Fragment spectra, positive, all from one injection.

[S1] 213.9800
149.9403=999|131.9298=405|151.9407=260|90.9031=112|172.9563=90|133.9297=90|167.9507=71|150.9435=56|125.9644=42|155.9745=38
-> Reads as inorganic or metal-containing ion. Elutes at 467 s.

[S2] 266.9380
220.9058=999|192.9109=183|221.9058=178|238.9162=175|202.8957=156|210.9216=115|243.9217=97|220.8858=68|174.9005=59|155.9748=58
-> Reads as inorganic or metal-containing ion. Elutes at 467 s.

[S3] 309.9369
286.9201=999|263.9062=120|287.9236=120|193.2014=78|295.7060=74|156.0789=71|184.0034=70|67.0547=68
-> Reads as inorganic or metal-containing ion. Elutes at 493 s.

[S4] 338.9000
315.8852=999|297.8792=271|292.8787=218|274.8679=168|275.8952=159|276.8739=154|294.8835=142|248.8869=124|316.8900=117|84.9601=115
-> Reads as inorganic or metal-containing ion. Elutes at 470 s.

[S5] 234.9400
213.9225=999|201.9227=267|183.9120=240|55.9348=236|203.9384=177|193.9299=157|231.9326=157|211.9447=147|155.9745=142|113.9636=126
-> Reads as inorganic or metal-containing ion. Elutes at 474 s.

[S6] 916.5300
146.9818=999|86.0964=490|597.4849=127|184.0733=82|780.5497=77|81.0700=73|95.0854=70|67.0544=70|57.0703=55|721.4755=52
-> Fragments with one fitting formula: 95.0854 C7H11+, 86.0964 C5H12N+, 81.0700 C6H9+, 67.0544 C5H7+, 57.0703 C4H9+. Elutes at 461 s.

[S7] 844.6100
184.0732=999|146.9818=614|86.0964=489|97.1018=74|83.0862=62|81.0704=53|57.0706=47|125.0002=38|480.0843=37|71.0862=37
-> Fragments with one fitting formula: 97.1018 C7H13+, 86.0964 C5H12N+, 83.0862 C6H11+, 81.0704 C6H9+. Elutes at 455 s.

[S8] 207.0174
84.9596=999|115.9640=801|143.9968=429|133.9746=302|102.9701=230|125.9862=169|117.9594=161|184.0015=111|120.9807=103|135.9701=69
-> Reads as inorganic or metal-containing ion. Elutes at 464 s.

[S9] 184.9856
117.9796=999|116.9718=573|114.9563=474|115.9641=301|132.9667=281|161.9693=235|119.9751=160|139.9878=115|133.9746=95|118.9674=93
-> Reads as inorganic or metal-containing ion. Elutes at 463 s.

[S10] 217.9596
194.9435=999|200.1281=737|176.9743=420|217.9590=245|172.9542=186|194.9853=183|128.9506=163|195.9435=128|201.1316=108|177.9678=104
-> Reads as inorganic or metal-containing ion. Elutes at 490 s.

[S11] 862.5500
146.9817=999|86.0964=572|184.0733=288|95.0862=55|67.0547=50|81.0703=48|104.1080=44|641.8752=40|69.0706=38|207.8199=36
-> Fragments with one fitting formula: 95.0862 C7H11+, 86.0964 C5H12N+. Elutes at 456 s.

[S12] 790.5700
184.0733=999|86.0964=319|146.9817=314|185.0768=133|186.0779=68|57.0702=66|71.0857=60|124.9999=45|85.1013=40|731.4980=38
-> Best ion formula, uncertain: C44H82NNaO7P+. Class: Glycerophospholipids. Elutes at 459 s.
Peak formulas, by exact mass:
- 57.0702: C4H9+
- 71.0857: C5H11+
- 86.0964: C5H12N+
- 146.9817: C2H5NaO4P+

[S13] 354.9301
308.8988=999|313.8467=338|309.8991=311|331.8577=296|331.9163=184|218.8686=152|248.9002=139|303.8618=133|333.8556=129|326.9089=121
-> Reads as inorganic or metal-containing ion. Elutes at 469 s.

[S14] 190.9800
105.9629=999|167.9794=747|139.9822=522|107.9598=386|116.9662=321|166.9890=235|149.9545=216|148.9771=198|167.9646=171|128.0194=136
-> Reads as inorganic or metal-containing ion. Elutes at 479 s.

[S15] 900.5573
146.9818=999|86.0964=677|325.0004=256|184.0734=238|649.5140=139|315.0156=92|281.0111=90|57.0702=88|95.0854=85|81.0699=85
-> Fragments with one fitting formula: 95.0854 C7H11+, 86.0964 C5H12N+, 81.0699 C6H9+, 57.0702 C4H9+. Elutes at 461 s.

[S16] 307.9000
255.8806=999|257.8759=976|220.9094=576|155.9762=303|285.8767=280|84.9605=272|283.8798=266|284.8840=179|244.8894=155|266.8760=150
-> Reads as inorganic or metal-containing ion. Elutes at 472 s.

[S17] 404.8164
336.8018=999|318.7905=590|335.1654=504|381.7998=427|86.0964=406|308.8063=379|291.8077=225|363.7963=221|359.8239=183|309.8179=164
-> Reads as inorganic or metal-containing ion. Elutes at 472 s.

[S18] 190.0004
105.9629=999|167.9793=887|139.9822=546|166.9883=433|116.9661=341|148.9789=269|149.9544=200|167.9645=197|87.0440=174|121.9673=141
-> Reads as inorganic or metal-containing ion. Elutes at 481 s.

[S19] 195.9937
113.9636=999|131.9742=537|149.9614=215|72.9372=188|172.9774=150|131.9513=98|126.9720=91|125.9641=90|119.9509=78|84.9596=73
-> Reads as inorganic or metal-containing ion. Elutes at 466 s.

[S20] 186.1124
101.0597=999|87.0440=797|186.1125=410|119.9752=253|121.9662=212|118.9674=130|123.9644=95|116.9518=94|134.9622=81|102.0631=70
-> Best ion formula, uncertain: C9H16NO3+. Elutes at 457 s.
Peak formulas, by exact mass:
- 87.0440: C4H7O2+ loss of C5H9NO
- 101.0597: C5H9O2+ loss of C4H7NO
- 186.1125: precursor

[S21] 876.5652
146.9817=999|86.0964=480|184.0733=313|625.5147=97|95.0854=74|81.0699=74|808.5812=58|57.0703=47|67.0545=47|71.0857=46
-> Fragments with one fitting formula: 95.0854 C7H11+, 86.0964 C5H12N+, 81.0699 C6H9+. Elutes at 460 s.

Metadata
Organism: Homo sapiens
Acquired on: Q Exactive
Preparation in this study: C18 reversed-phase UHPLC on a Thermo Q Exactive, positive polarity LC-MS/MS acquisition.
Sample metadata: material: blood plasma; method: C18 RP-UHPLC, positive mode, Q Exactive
Data set: ONR HumanStudy
Repository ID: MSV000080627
